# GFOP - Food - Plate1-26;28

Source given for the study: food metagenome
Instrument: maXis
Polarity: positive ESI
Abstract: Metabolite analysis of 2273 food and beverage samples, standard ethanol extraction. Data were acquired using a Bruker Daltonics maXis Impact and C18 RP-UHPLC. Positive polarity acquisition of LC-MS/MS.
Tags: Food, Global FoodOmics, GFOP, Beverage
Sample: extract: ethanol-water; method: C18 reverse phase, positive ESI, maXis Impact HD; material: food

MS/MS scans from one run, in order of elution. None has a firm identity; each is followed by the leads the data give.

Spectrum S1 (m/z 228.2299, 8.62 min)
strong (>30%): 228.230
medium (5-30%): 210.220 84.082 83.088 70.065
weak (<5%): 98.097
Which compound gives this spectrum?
Precursor loses H2O to 210.220. No confident formula. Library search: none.

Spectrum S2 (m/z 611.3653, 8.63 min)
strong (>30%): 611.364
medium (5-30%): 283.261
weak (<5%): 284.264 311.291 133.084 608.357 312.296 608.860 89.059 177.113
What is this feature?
No confident formula. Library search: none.

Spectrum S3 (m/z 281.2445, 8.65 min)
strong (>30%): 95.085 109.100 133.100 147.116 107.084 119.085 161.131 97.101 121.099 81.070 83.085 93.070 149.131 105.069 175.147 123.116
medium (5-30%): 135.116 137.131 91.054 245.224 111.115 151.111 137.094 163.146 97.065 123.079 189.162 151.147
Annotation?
Precursor loses 2 H2O to 245.224. Fragments with one fitting formula: 81.070 C6H9+. No confident formula. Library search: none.

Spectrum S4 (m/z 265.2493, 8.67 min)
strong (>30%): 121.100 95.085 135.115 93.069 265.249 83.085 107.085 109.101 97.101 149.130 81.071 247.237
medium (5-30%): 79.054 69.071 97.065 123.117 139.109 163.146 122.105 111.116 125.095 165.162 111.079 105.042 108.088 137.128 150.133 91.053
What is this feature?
Precursor loses H2O to 247.237. No confident formula. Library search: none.

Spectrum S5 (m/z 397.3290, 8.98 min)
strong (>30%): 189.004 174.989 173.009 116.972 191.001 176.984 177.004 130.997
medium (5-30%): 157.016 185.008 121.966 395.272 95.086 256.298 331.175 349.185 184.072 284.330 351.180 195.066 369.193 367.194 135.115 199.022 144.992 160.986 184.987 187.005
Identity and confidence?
Fragments with one fitting formula: 95.086 C7H11+. No confident formula. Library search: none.

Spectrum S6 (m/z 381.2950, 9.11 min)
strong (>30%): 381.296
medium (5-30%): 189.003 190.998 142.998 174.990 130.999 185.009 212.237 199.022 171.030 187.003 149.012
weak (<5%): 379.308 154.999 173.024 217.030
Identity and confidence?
Composition C21H42NaO4+; not identified further. Another ion of the same compound would help confirm this.

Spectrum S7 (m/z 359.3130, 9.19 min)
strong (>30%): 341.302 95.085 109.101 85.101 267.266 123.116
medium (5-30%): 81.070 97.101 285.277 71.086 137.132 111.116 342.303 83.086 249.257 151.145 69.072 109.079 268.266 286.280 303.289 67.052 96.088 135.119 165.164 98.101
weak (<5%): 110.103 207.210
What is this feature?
Likely the lipid MG 18:0 (C21H42O4, [M+H]+). (p = 0.72).
Assigned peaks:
71.086: C5H11+
81.070: C6H9+
83.086: C6H11+
85.101: C6H13+
95.085: C7H11+
97.101: C7H13+
109.101: C8H13+
111.116: C8H15+
123.116: C9H15+
137.132: C10H17+
165.164: C12H21+
249.257: C18H33+
267.266: C18H35O+
285.277: C18H37O2+
303.289: C18H39O3+

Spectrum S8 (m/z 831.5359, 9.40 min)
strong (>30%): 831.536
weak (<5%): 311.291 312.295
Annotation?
Tentative composition C44H82KNaO8P+. Another ion of the same compound would help confirm this.

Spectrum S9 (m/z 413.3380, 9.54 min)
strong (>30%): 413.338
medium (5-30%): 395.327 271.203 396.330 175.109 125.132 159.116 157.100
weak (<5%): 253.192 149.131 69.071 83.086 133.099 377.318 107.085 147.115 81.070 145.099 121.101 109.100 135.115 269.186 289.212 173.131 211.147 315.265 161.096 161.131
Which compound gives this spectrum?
Likely formula C28H44O2 ([M+H]+, ion C28H45O2+).

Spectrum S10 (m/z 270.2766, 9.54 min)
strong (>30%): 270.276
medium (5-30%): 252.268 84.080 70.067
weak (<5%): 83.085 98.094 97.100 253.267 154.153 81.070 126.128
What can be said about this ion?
Precursor loses H2O to 252.268. Fragments with one fitting formula: 97.100 C7H13+, 84.080 C5H10N+, 83.085 C6H11+, 70.067 C4H8N+. No confident formula. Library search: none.

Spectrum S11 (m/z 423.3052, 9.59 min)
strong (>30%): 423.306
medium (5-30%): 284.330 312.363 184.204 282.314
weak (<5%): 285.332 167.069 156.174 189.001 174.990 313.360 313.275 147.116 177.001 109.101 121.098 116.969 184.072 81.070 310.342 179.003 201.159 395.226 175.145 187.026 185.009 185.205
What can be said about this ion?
Tentative composition C23H44NaO5+. Another ion of the same compound would help confirm this.

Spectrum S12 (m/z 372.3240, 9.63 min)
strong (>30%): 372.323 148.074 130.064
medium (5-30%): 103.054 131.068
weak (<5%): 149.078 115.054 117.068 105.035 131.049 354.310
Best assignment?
Likely formula C25H41NO ([M+H]+, ion C25H42NO+).

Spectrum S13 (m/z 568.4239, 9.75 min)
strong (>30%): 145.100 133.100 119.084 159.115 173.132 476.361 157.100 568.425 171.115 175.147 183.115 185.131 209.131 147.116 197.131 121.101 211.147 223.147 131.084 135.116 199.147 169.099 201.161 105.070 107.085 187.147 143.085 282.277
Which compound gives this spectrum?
Fragments with one fitting formula: 143.085 C11H11+, 121.101 C9H13+, 105.070 C8H9+. No confident formula. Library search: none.

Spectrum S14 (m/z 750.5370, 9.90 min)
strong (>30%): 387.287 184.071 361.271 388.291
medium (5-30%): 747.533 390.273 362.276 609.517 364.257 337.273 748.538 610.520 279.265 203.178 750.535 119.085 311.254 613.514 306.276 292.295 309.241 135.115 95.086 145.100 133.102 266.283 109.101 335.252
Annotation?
Tentative composition C43H77NO7P+. This scan alone may not settle the call.

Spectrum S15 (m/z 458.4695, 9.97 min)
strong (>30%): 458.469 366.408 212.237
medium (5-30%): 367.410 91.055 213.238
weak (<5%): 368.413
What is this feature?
Likely benzyl-didodecyl-methylazanium, CCCCCCCCCCCC[N+](C)(CCCCCCCCCCCC)Cc1ccccc1 or a close isomer (C32H60N, [M]+). (p = 0.76).
Assigned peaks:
91.055: C7H7+
212.237: C14H30N+
366.408: C25H52N+
458.469: C32H60N+ precursor
Ranked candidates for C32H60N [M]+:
0.76 benzyl-didodecyl-methylazanium, CCCCCCCCCCCC[N+](C)(CCCCCCCCCCCC)Cc1ccccc1
0.24 something else

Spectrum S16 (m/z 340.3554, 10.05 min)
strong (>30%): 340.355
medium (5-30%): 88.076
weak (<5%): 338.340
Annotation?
Likely formula C22H45NO ([M+H]+, ion C22H46NO+). This scan alone may not settle the call. (p = 0.91).
Assigned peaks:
88.076: C4H10NO+
340.355: C22H46NO+ precursor
Ranked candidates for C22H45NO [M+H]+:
0.13 4-octadecylmorpholine, CCCCCCCCCCCCCCCCCCN1CCOCC1
0.87 something else

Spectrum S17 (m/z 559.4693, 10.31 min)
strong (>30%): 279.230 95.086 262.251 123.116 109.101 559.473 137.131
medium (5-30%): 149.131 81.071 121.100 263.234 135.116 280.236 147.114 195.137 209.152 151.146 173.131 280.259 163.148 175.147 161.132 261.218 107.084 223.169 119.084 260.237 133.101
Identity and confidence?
Fragments with one fitting formula: 133.101 C10H13+, 109.101 C8H13+, 95.086 C7H11+. No confident formula. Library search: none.

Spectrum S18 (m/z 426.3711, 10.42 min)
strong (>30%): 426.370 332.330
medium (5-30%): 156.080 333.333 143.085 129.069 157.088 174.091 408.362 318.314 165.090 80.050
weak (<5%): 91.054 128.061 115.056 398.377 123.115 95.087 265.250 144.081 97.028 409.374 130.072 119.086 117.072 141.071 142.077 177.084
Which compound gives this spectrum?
Ranked ion formulas (unconfirmed): C29H48NO+ 0.85. The first would be C29H47NO as [M+H]+. If C29H48NO+: peaks explained: 408.362 C29H46N+, 398.377 C28H48N+, 332.330 C23H42N+, 318.314 C22H40N+, 174.091 C11H12NO+, 156.080 C11H10N+, 143.085 C11H11+, 115.056 C9H7+, 91.054 C7H7+, 80.050 C5H6N+. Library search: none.

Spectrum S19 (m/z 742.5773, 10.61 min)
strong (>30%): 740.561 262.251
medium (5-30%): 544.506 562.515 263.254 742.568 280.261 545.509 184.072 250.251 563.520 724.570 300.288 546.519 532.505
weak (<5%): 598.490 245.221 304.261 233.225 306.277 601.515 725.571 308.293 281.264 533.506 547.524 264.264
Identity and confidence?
Composition C42H80NO9+; not identified further. (p = 1.00).
Assigned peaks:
250.251: C17H32N+
262.251: C18H32N+
300.288: C18H38NO2+
532.505: C35H66NO2+
724.570: C42H78NO8+
